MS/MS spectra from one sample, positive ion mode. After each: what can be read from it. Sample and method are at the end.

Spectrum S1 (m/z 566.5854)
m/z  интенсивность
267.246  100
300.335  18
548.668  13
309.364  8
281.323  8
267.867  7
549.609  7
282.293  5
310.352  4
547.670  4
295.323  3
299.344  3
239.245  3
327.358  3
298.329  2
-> The ion is C37H76NO2+. A better scan would help confirm this. Much of the strong signal is not assigned to this ion. Retention time: 63.4 min.

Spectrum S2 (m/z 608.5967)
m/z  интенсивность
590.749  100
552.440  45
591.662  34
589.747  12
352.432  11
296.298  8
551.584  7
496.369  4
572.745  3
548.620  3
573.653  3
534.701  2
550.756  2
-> Ion formula probably C39H78NO3+. A better scan would help confirm this. Retention time: 62.6 min.

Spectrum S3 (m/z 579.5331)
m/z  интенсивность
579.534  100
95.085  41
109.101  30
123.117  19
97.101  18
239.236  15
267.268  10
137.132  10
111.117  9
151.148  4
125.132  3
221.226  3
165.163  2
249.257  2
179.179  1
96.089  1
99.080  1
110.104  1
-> Ion formula probably C37H71O4+. Retention time: 62.9 min.
Fragment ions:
- m/z 95.085 C7H11+
- m/z 97.101 C7H13+
- m/z 109.101 C8H13+
- m/z 111.117 C8H15+
- m/z 123.117 C9H15+
- m/z 125.132 C9H17+
- m/z 137.132 C10H17+
- m/z 151.148 C11H19+
- m/z 165.163 C12H21+
- m/z 221.226 C16H29+
- m/z 239.236 C16H31O+
- m/z 249.257 C18H33+
- m/z 267.268 C18H35O+
- m/z 579.534 C37H71O4+ (precursor)

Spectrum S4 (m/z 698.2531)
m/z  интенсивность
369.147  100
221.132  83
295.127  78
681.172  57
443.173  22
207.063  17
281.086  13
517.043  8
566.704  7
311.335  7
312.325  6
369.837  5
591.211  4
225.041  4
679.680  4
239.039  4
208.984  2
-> Reads as siloxane background ion. A better scan would help confirm this. Retention time: 63.2 min.

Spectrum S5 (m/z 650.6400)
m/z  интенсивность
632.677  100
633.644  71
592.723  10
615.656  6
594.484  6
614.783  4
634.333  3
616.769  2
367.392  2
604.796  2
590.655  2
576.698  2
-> Reads as inorganic or metal-containing ion. Retention time: 63.3 min.

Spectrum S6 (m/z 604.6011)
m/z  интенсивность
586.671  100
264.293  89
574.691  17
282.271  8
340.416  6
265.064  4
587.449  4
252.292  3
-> The ion is C40H78NO2+. A better scan would help confirm this. Much of the strong signal is not assigned to this ion. Retention time: 63.4 min.

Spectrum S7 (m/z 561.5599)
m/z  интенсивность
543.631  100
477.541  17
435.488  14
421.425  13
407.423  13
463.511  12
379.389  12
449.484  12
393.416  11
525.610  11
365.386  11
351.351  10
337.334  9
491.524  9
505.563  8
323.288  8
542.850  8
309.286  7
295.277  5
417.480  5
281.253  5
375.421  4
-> Ion formula probably C38H73O2+. A better scan would help confirm this. Much of the strong signal is not assigned to this ion. Retention time: 62.9 min.

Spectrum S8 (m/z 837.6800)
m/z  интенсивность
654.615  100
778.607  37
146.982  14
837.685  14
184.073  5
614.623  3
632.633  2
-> Likely the lipid SM 42:1;O2 (C47H95N2O6P, [M+Na]+). Retention time: 63.4 min.
Fragment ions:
- m/z 146.982 C2H5NaO4P+
- m/z 778.607 C44H86NNaO6P+ (loss of C3H9N)
- m/z 837.685 C47H95N2NaO6P+ (precursor)

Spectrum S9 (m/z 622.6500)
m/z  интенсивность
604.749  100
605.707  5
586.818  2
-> Reads as inorganic or metal-containing ion. Retention time: 62.7 min.

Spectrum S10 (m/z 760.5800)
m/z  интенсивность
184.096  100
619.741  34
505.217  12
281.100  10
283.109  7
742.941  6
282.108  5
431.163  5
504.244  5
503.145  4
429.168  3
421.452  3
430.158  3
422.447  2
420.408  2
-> Ion formula probably C42H83NO8P+. A better scan would help confirm this. Retention time: 63.3 min.
Fragment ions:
- m/z 184.096 C9H14NO3+
- m/z 283.109 C14H20O4P+

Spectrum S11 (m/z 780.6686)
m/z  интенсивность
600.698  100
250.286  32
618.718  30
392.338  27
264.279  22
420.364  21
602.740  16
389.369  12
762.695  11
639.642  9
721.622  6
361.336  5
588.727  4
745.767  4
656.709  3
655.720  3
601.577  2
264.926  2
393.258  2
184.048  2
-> The ion is C47H90NO7+. A better scan would help confirm this. Much of the strong signal is not assigned to this ion. Retention time: 62.6 min.

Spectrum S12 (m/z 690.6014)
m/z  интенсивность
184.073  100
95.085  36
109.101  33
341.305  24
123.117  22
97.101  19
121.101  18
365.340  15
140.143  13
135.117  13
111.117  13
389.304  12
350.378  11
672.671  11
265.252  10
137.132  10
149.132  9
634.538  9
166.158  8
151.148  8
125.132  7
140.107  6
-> By mass alone: 166.158 C11H20N+, 151.148 C11H19+, 149.132 C11H17+, 140.143 C9H18N+, 140.107 C8H14NO+, 137.132 C10H17+, 135.117 C10H15+, 125.132 C9H17+, 123.117 C9H15+, 121.101 C9H13+, 111.117 C8H15+, 109.101 C8H13+, 97.101 C7H13+, 95.085 C7H11+. No confident formula. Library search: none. Retention time: 63.0 min.

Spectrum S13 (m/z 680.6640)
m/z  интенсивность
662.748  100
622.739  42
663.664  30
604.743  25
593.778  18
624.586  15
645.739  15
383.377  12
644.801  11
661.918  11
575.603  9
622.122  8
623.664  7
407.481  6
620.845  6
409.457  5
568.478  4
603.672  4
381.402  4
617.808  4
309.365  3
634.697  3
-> Reads as inorganic or metal-containing ion. Retention time: 63.4 min.

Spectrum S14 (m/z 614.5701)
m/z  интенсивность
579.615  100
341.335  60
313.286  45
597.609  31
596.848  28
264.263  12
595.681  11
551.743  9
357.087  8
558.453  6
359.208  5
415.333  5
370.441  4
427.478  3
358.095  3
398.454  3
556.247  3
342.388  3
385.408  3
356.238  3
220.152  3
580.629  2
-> Ion formula probably C37H76NO5+. Much of the strong signal is not assigned to this ion. Retention time: 62.9 min.

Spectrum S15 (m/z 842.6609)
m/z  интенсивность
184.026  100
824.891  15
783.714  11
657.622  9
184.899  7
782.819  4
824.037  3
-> Ion formula probably C48H93NO8P+. Much of the strong signal is not assigned to this ion. Retention time: 63.0 min.

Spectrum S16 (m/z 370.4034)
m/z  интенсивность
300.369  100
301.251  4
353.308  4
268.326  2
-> The ion is C24H52NO+. A better scan would help confirm this. Much of the strong signal is not assigned to this ion. Retention time: 63.2 min.

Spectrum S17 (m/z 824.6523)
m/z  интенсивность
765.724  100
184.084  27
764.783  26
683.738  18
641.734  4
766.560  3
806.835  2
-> Ion formula probably C48H91NO7P+. A better scan would help confirm this. Much of the strong signal is not assigned to this ion. Retention time: 62.6 min.

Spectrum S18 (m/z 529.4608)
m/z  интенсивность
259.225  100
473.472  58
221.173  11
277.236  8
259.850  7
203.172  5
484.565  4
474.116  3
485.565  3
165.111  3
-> [M+H]+ of C35H60O3; a weak lead is CCCCCCCCCCCCCCCCCCOC(=O)C=Cc1cc(C(C)(C)C)c(O)c(C(C)(C)C)c1 or something close to it. A better scan would help confirm this. Retention time: 62.7 min.
Fragment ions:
- m/z 259.225 C15H31O3+
- m/z 473.472 C33H61O+ (loss of C2O2)
Chance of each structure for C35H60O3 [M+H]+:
- CCCCCCCCCCCCCCCCCCOC(=O)C=Cc1cc(C(C)(C)C)c(O)c(C(C)(C)C)c1, p=0.64
- something else, p=0.36

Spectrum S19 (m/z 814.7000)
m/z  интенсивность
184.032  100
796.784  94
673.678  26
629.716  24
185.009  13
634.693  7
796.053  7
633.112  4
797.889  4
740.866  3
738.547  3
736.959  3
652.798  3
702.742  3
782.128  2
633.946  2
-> Ion formula probably C48H94NO8+. What was isolated is the M+2 isotope of that ion. Retention time: 63.2 min.

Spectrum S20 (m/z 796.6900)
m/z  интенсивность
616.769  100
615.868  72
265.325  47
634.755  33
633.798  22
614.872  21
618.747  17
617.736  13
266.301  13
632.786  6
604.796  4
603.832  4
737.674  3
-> Ion formula probably C48H92NO7+. What was isolated is the M+2 isotope of that ion. Retention time: 63.1 min.

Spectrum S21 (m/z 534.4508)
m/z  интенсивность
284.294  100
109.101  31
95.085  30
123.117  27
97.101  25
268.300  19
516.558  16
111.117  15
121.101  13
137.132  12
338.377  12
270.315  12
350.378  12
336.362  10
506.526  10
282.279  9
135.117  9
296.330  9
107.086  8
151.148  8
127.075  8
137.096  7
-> Ion formula probably C33H60NO4+. Retention time: 62.8 min.
Fragment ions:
- m/z 95.085 C7H11+
- m/z 97.101 C7H13+
- m/z 107.086 C8H11+
- m/z 109.101 C8H13+
- m/z 111.117 C8H15+
- m/z 121.101 C9H13+
- m/z 123.117 C9H15+
- m/z 127.075 C7H11O2+
- m/z 135.117 C10H15+
- m/z 137.096 C9H13O+
- m/z 137.132 C10H17+
- m/z 151.148 C11H19+
- m/z 268.300 C18H38N+
- m/z 270.315 C18H40N+
- m/z 282.279 C18H36NO+
- m/z 284.294 C18H38NO+
- m/z 296.330 C20H42N+
- m/z 336.362 C23H46N+
- m/z 338.377 C23H48N+
- m/z 350.378 C24H48N+

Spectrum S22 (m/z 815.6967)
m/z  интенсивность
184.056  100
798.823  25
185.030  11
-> Ion formula probably C47H96N2O6P+. Much of the strong signal is not assigned to this ion. Retention time: 63.3 min.

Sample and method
Species: Homo sapiens
Acquired on: LTQ Orbitrap Velos
Method: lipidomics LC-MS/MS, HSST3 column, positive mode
Material: primary lung fibroblasts
Time: 48 h
Treatment: icMERS-CoV infection
Title: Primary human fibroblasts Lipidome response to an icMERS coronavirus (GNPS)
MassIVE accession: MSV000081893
